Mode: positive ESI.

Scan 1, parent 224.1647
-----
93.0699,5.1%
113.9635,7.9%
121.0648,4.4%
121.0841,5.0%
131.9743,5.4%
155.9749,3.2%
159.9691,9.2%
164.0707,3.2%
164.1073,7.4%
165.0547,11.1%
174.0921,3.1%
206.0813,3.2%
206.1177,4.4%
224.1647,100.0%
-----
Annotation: Best ion formula, uncertain: C13H22NO2+. The call may need more than this one scan. Retention 4.1 min.

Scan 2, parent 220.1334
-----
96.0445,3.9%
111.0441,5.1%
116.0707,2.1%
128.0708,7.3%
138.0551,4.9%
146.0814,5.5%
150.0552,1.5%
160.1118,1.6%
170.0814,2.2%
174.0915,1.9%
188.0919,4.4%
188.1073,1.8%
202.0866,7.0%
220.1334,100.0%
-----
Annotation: C13H18NO2+; most likely C13H17NO2 as [M+H]+. No structure assigned. Retention 4.1 min.
Peak formulas, by exact mass: m/z 96.0445 C5H6NO+; m/z 111.0441 C6H7O2+; m/z 116.0707 C5H10NO2+; m/z 128.0708 C6H10NO2+; m/z 138.0551 C7H8NO2+; m/z 150.0552 C8H8NO2+; m/z 160.1118 C11H14N+; m/z 174.0915 C11H12NO+; m/z 188.1073 C12H14NO+; m/z 220.1334 C13H18NO2+ (precursor)

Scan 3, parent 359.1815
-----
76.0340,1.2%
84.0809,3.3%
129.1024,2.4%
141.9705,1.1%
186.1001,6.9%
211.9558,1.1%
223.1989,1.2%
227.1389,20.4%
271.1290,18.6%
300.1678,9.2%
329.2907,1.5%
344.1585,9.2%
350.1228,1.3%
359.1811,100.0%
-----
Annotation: C16H27N2O7+; most likely C16H26N2O7 as [M+H]+. No structure assigned. Retention 4.1 min.
Peak formulas, by exact mass: m/z 84.0809 C5H10N+; m/z 129.1024 C6H13N2O+; m/z 227.1389 C11H19N2O3+; m/z 271.1290 C12H19N2O5+; m/z 300.1678 C14H24N2O5+•; m/z 344.1585 C15H24N2O7+•; m/z 359.1811 C16H27N2O7+ (precursor)

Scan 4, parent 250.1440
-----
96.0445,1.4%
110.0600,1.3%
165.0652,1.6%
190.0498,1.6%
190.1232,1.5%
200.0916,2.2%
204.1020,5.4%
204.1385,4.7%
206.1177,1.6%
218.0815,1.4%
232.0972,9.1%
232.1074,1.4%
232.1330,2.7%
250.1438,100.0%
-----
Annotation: Best ion formula, uncertain: C14H20NO3+. Retention 4.1 min.

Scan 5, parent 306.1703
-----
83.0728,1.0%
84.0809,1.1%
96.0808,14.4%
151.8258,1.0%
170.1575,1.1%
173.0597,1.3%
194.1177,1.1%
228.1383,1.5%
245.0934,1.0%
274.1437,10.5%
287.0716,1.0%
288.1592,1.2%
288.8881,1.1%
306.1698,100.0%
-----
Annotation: C17H24NO4+; most likely C17H23NO4 as [M+H]+. No structure assigned. Retention 4.2 min.
Peak formulas, by exact mass: m/z 84.0809 C5H10N+; m/z 96.0808 C6H10N+; m/z 173.0597 C11H9O2+; m/z 194.1177 C11H16NO2+; m/z 228.1383 C15H18NO+; m/z 274.1437 C16H20NO3+; m/z 288.1592 C17H22NO3+; m/z 306.1698 C17H24NO4+ (precursor)
Chance of each structure for C17H23NO4 [M+H]+: 0.18 COC1CC=C2CCN3CCCC4(O)COC(=O)C=C4C23C1; 0.82 not listed

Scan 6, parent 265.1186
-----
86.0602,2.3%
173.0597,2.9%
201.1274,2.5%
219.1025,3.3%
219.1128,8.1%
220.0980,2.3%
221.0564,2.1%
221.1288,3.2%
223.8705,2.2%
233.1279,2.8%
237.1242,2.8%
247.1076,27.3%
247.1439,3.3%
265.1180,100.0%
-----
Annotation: Tentatively Phenylacetylglutamine, NC(=O)CCC(NC(=O)Cc1ccccc1)C(=O)O (C13H16N2O4, [M+H]+). Retention 4.2 min.
Peak formulas, by exact mass: m/z 86.0602 C4H8NO+; m/z 173.0597 C11H9O2+; m/z 219.1128 C12H15N2O2+; m/z 221.0564 C10H9N2O4+; m/z 221.1288 C12H17N2O2+; m/z 237.1242 C12H17N2O3+; m/z 247.1076 C13H15N2O3+; m/z 265.1180 C13H17N2O4+ (precursor)
Chance of each structure for C13H16N2O4 [M+H]+: 0.57 Phenylacetylglutamine, NC(=O)CCC(NC(=O)Cc1ccccc1)C(=O)O; 0.43 not listed

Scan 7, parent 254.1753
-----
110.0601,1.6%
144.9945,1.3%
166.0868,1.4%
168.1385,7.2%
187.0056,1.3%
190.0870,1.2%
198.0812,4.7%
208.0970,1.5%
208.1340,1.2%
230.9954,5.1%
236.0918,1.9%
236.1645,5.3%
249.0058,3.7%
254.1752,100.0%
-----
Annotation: Best ion formula, uncertain: C14H24NO3+. Retention 4.2 min.

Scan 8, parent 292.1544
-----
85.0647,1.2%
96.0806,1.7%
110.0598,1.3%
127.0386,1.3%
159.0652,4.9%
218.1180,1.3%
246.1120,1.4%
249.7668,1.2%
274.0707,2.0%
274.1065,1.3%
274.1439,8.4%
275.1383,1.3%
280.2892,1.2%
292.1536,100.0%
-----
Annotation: Best ion formula, uncertain: C16H22NO4+. Retention 4.2 min.
Peak formulas, by exact mass: m/z 85.0647 C5H9O+; m/z 96.0806 C6H10N+; m/z 110.0598 C6H8NO+; m/z 127.0386 C6H7O3+; m/z 159.0652 C7H11O4+; m/z 218.1180 C13H16NO2+; m/z 246.1120 C14H16NO3+; m/z 274.1439 C16H20NO3+; m/z 292.1536 C16H22NO4+ (precursor)

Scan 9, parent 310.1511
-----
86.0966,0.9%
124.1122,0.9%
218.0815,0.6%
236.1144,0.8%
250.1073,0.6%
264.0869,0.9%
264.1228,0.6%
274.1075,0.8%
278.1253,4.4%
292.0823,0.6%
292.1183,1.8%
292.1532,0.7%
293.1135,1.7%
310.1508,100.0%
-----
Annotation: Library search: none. No confident formula. Mass differences fit CH4O to 278.1253. By mass alone: 124.1122 C8H14N+, 86.0966 C5H12N+. Commonly read as 86.0966 (leucine or isoleucine immonium), though other structures fit. Retention 4.3 min.

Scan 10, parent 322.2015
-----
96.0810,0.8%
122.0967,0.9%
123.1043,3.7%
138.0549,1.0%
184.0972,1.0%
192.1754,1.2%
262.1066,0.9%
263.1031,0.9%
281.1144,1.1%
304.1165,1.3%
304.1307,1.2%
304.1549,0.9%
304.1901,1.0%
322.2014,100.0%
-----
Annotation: Best ion formula, uncertain: C18H28NO4+. Retention 4.3 min.
Peak formulas, by exact mass: m/z 96.0810 C6H10N+; m/z 122.0967 C8H12N+; m/z 138.0549 C7H8NO2+; m/z 184.0972 C9H14NO3+; m/z 192.1754 C13H22N+; m/z 304.1901 C18H26NO3+; m/z 322.2014 C18H28NO4+ (precursor)

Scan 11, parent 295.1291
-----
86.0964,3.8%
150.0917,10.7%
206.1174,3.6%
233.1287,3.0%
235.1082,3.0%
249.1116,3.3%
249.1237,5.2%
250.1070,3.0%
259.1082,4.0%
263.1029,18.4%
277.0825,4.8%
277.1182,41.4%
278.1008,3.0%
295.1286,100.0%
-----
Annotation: Tentatively Aspartame, COC(=O)C(Cc1ccccc1)NC(=O)C(N)CC(=O)O or a related isomer (C14H18N2O5, [M+H]+). Retention 4.3 min.
Peak formulas, by exact mass: m/z 86.0964 C5H12N+; m/z 150.0917 C9H12NO+; m/z 206.1174 C12H16NO2+; m/z 233.1287 C13H17N2O2+; m/z 235.1082 C12H15N2O3+; m/z 249.1237 C13H17N2O3+; m/z 250.1070 C13H16NO4+; m/z 259.1082 C14H15N2O3+; m/z 263.1029 C13H15N2O4+; m/z 277.1182 C14H17N2O4+; m/z 295.1286 C14H19N2O5+ (precursor)
Chance of each structure for C14H18N2O5 [M+H]+: 0.61 Aspartame, COC(=O)C(Cc1ccccc1)NC(=O)C(N)CC(=O)O; 0.39 not listed

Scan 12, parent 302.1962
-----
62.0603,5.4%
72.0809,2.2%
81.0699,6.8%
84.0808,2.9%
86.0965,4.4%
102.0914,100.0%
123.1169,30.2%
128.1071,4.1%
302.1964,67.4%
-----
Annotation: Tentatively CC1(C)CC(OC(=O)CCC(=O)O)CC(C)(C)N1CCO (C15H27NO5, [M+H]+). Retention 4.3 min.
Peak formulas, by exact mass: m/z 62.0603 C2H8NO+; m/z 81.0699 C6H9+; m/z 86.0965 C5H12N+; m/z 102.0914 C5H12NO+; m/z 123.1169 C9H15+; m/z 128.1071 C7H14NO+; m/z 302.1964 C15H28NO5+ (precursor)
Chance of each structure for C15H27NO5 [M+H]+: 0.65 CC1(C)CC(OC(=O)CCC(=O)O)CC(C)(C)N1CCO; 0.05 CC1(C)CC(O)CC(C)(C)N1CCOC(=O)CCC(=O)O; 0.04 CCON1C(C)(C)CC(OC(=O)CCC(=O)O)CC1(C)C; 0.03 CC(O)N1C(C)(C)CC(OC(=O)CCC(=O)O)CC1(C)C; 0.23 not listed

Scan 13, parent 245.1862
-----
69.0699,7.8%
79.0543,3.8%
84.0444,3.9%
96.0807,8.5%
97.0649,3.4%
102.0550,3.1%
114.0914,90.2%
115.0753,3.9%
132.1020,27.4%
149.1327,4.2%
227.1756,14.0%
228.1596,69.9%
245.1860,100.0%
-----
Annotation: Likely N-(6-aminohexanoyl)-6-aminohexanoic acid, NCCCCCC(=O)NCCCCCC(=O)O (C12H24N2O3, [M+H]+). Class: Fatty Acyls. Retention 4.3 min.
Peak formulas, by exact mass: m/z 69.0699 C5H9+; m/z 79.0543 C6H7+; m/z 84.0444 C4H6NO+; m/z 96.0807 C6H10N+; m/z 114.0914 C6H12NO+ (piece *C(=O)CCCCCN); m/z 115.0753 C6H11O2+ (piece *CCCCCC(=O)O); m/z 132.1020 C6H14NO2+ (piece *NCCCCCC(=O)O); m/z 149.1327 C11H17+; m/z 227.1756 C12H23N2O2+; m/z 228.1596 C12H22NO3+; m/z 245.1860 C12H25N2O3+ (precursor)
Chance of each structure for C12H24N2O3 [M+H]+: 0.74 N-(6-aminohexanoyl)-6-aminohexanoic acid, NCCCCCC(=O)NCCCCCC(=O)O; 0.26 not listed

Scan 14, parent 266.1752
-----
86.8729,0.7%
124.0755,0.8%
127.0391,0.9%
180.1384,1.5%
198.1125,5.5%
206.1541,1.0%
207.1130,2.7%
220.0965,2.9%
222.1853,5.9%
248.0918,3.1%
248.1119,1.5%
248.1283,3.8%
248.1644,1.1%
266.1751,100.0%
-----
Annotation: C15H24NO3+; most likely C15H23NO3 as [M+H]+. No structure assigned. Retention 4.4 min.

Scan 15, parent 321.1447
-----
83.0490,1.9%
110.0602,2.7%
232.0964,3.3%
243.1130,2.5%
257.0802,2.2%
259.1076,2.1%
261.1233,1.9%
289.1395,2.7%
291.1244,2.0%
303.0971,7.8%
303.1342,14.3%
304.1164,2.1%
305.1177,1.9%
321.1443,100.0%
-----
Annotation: Best ion formula, uncertain: C16H21N2O5+. Retention 4.4 min.
Peak formulas, by exact mass: m/z 83.0490 C5H7O+; m/z 110.0602 C6H8NO+; m/z 232.0964 C13H14NO3+; m/z 243.1130 C14H15N2O2+; m/z 257.0802 C15H13O4+; m/z 259.1076 C14H15N2O3+; m/z 261.1233 C14H17N2O3+; m/z 303.1342 C16H19N2O4+; m/z 321.1443 C16H21N2O5+ (precursor)
Chance of each structure for C16H20N2O5 [M+H]+: 0.11 Cc1ncc(CO)c(C(CO)c2[nH]cc(C)c(=O)c2CO)c1O; 0.89 not listed

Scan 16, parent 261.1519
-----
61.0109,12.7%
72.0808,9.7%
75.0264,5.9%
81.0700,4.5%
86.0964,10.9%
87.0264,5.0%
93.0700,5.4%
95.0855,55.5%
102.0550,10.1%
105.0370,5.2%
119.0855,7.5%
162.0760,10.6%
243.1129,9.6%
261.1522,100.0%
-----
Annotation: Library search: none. No confident formula. By mass alone: 95.0855 C7H11+, 81.0700 C6H9+, 72.0808 C4H10N+. Retention 4.4 min.

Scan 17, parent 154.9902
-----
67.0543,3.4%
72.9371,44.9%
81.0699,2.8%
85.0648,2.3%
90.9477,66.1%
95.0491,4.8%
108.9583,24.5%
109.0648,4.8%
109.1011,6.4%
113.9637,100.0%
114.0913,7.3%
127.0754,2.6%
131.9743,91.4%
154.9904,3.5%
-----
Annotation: Reads as inorganic or metal-containing ion. Retention 4.4 min.

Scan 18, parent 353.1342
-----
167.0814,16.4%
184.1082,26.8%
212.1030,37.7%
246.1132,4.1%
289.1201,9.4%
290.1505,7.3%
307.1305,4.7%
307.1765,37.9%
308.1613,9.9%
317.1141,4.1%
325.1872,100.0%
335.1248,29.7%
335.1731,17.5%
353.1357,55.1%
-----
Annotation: The ion is C16H21N2O7+. A better scan would help confirm this. Retention 4.5 min.

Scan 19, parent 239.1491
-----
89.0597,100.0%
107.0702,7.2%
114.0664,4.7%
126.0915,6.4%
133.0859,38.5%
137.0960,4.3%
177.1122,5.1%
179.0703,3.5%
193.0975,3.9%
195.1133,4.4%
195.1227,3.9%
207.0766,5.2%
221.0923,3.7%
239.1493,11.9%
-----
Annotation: Likely pentaethylene glycol, OCCOCCOCCOCCOCCO (C10H22O6, [M+H]+). Class: Organooxygen compounds. Retention 4.5 min.
Peak formulas, by exact mass: m/z 89.0597 C4H9O2+ (piece *CCOCCO); m/z 107.0702 C4H11O3+ (piece *OCCOCCO); m/z 133.0859 C6H13O3+ (piece *CCOCCOCCO); m/z 137.0960 C9H13O+; m/z 177.1122 C8H17O4+ (piece *CCOCCOCCOCCO); m/z 239.1493 C10H23O6+ (precursor)
Chance of each structure for C10H22O6 [M+H]+: 0.81 pentaethylene glycol, OCCOCCOCCOCCOCCO; 0.19 not listed

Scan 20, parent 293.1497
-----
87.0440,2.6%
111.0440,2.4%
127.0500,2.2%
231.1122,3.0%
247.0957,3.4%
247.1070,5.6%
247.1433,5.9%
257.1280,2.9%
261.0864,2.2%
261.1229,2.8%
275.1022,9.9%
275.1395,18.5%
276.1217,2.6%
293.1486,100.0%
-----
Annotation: C15H21N2O4+; most likely C15H20N2O4 as [M+H]+. No structure assigned. Retention 4.6 min.
Peak formulas, by exact mass: m/z 87.0440 C4H7O2+; m/z 111.0440 C6H7O2+; m/z 127.0500 C5H7N2O2+; m/z 231.1122 C13H15N2O2+; m/z 247.0957 C14H15O4+; m/z 247.1070 C13H15N2O3+; m/z 247.1433 C14H19N2O2+; m/z 257.1280 C15H17N2O2+; m/z 261.1229 C14H17N2O3+; m/z 275.1395 C15H19N2O3+; m/z 293.1486 C15H21N2O4+ (precursor)
Chance of each structure for C15H20N2O4 [M+H]+: 0.16 Epiderstatin, CC1CC(C)C(O)=NC1=CC(=O)CC1CC(=O)N=C(O)C1; 0.84 not listed

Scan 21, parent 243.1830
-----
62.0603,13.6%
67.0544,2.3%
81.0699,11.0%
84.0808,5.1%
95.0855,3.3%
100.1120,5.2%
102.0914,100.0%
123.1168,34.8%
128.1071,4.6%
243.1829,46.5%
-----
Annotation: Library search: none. No confident formula. By mass alone: 123.1168 C9H15+, 102.0914 C5H12NO+, 100.1120 C6H14N+, 84.0808 C5H10N+, 81.0699 C6H9+, 62.0603 C2H8NO+. Retention 4.6 min.

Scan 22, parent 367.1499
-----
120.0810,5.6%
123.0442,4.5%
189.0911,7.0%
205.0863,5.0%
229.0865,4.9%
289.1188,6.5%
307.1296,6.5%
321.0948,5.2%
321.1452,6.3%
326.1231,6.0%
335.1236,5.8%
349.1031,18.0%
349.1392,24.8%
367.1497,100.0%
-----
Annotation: C17H23N2O7+; most likely C17H22N2O7 as [M+H]+. No structure assigned. Retention 4.6 min.
Peak formulas, by exact mass: m/z 120.0810 C8H10N+; m/z 123.0442 C7H7O2+; m/z 189.0911 C12H13O2+; m/z 205.0863 C12H13O3+; m/z 229.0865 C14H13O3+; m/z 289.1188 C15H17N2O4+; m/z 307.1296 C15H19N2O5+; m/z 321.1452 C16H21N2O5+; m/z 326.1231 C15H20NO7+; m/z 335.1236 C16H19N2O6+; m/z 349.1392 C17H21N2O6+; m/z 367.1497 C17H23N2O7+ (precursor)

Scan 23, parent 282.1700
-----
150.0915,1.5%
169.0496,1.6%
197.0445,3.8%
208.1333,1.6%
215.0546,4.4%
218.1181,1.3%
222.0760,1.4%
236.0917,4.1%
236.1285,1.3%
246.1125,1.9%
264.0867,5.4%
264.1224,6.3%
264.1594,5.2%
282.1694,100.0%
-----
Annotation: Best ion formula, uncertain: C15H24NO4+. Retention 4.7 min.

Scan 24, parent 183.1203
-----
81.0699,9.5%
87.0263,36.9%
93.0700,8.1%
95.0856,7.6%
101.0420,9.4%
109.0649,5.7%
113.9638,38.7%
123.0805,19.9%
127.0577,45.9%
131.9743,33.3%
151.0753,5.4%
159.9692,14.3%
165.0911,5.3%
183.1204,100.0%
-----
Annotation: Best ion formula, uncertain: C11H19S+. Retention 4.7 min.

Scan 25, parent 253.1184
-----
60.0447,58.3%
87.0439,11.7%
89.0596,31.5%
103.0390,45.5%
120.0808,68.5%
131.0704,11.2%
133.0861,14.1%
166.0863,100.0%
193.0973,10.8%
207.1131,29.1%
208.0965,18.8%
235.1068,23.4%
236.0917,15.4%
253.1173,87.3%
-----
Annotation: [M+H]+ of C12H16N2O4; probably Ser-phe, NC(CO)C(=O)NC(Cc1ccccc1)C(=O)O or a near isomer. Retention 4.7 min.
Peak formulas, by exact mass: m/z 60.0447 C2H6NO+; m/z 87.0439 C4H7O2+; m/z 89.0596 C4H9O2+; m/z 103.0390 C4H7O3+; m/z 120.0808 C8H10N+; m/z 131.0704 C6H11O3+; m/z 133.0861 C6H13O3+; m/z 166.0863 C9H12NO2+; m/z 193.0973 C10H13N2O2+; m/z 207.1131 C11H15N2O2+; m/z 208.0965 C11H14NO3+; m/z 236.0917 C12H14NO4+; m/z 253.1173 C12H17N2O4+ (precursor)
Chance of each structure for C12H16N2O4 [M+H]+: 0.75 Ser-phe, NC(CO)C(=O)NC(Cc1ccccc1)C(=O)O; 0.25 not listed

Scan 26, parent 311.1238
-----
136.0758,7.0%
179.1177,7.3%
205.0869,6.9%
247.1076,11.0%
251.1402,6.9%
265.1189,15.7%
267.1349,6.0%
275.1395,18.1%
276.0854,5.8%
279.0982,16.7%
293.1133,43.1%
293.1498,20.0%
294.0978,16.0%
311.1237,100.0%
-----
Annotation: C14H19N2O6+; most likely C14H18N2O6 as [M+H]+. No structure assigned. Retention 4.7 min.
Peak formulas, by exact mass: m/z 136.0758 C8H10NO+; m/z 179.1177 C10H15N2O+; m/z 205.0869 C12H13O3+; m/z 247.1076 C13H15N2O3+; m/z 265.1189 C13H17N2O4+; m/z 267.1349 C13H19N2O4+; m/z 279.0982 C13H15N2O5+; m/z 293.1133 C14H17N2O5+; m/z 294.0978 C14H16NO6+; m/z 311.1237 C14H19N2O6+ (precursor)
Chance of each structure for C14H18N2O6 [M+H]+: 0.50 NC(=O)CCC(NC(Cc1ccc(O)cc1)C(=O)O)C(=O)O; 0.08 Glutamyltyrosine, NC(CCC(=O)NC(Cc1ccc(O)cc1)C(=O)O)C(=O)O; 0.04 O=C(O)CCCCN=CC=C1C=C(C(=O)O)NC(C(=O)O)C1; 0.04 NC(CCC(=O)O)C(=O)C(N)(Cc1ccc(O)cc1)C(=O)O; 0.04 NC(Cc1ccc(O)cc1C(=O)C(N)CCC(=O)O)C(=O)O; 0.30 not listed

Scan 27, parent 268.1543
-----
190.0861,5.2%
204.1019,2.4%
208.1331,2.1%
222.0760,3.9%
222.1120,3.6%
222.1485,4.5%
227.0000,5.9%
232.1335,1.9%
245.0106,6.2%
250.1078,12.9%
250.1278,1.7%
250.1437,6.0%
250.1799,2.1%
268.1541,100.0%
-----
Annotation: C14H22NO4+; most likely C14H21NO4 as [M+H]+. No structure assigned. Retention 4.7 min.

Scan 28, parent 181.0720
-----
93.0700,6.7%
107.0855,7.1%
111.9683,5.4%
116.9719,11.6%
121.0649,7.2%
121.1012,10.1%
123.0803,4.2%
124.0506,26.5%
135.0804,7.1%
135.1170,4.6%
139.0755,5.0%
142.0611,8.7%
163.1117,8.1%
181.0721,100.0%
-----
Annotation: Tentatively Theophylline, Cn1c(=O)c2[nH]cnc2n(C)c1=O (C7H8N4O2, [M+H]+). Retention 4.8 min.

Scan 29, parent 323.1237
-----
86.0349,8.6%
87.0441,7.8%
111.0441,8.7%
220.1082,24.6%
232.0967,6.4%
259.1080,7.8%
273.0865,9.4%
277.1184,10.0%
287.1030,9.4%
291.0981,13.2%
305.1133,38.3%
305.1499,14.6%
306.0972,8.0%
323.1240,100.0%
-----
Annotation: The ion is C15H19N2O6+. A better scan would help confirm this. Retention 4.8 min.
Peak formulas, by exact mass: m/z 87.0441 C4H7O2+; m/z 111.0441 C6H7O2+; m/z 232.0967 C13H14NO3+; m/z 259.1080 C14H15N2O3+; m/z 273.0865 C14H13N2O4+; m/z 277.1184 C14H17N2O4+; m/z 287.1030 C15H15N2O4+; m/z 291.0981 C14H15N2O5+; m/z 305.1133 C15H17N2O5+; m/z 306.0972 C15H16NO6+; m/z 323.1240 C15H19N2O6+ (precursor)

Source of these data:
Listed for the study as a whole: Synechococcus, environmental samples
Instrument: Q Exactive
Preparation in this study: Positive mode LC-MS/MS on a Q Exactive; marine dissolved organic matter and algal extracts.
Study design: Interlaboratory comparison of LC-MS/MS profiling of marine dissolved organic matter and algal extracts. Samples from one lab were run in positive mode with replicate injections.
Sample metadata: method: positive mode MS/MS, Q Exactive
Data set: DOM Interlab-LCMS 2021 - lab22
Tags: interlab study, DOM
